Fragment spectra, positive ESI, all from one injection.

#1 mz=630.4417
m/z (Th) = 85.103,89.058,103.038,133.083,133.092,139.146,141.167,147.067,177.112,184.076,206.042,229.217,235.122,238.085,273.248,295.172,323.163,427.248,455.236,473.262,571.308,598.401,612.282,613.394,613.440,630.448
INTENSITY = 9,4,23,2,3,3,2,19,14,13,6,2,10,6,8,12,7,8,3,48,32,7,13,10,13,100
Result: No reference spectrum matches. No confident formula. Small ions: 139.146 C10H19+, 103.038 C4H7O3+, 89.058 C4H9O2+. Retention 148 s.

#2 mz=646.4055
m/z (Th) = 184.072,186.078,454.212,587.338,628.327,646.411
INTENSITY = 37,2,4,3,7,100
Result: Probably PS O-27:3, C33H60NO9P, as [M+H]+. Retention 149 s.
Peaks: 184.072 C5H15NO4P+ | 454.212 C19H37NO9P+ | 646.411 C33H61NO9P+ precursor

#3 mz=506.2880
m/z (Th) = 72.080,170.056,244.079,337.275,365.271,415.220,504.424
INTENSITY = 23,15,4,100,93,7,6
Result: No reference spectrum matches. No confident formula. Mass differences fit C2H8NO4P to 365.271. Small ions: 72.080 C4H10N+. Retention 149 s.

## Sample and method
Preparation in this study: UPLC-QTOF-MS of vinegar, positive mode.
Study design: Metabolites in vinegar were profiled by UPLC-QTOF-MS.
Run type: pooled QC
Method: positive mode UPLC-QTOF
Study: Analysis of metabolites in vinegar using UPLC-Qtof-MS
MassIVE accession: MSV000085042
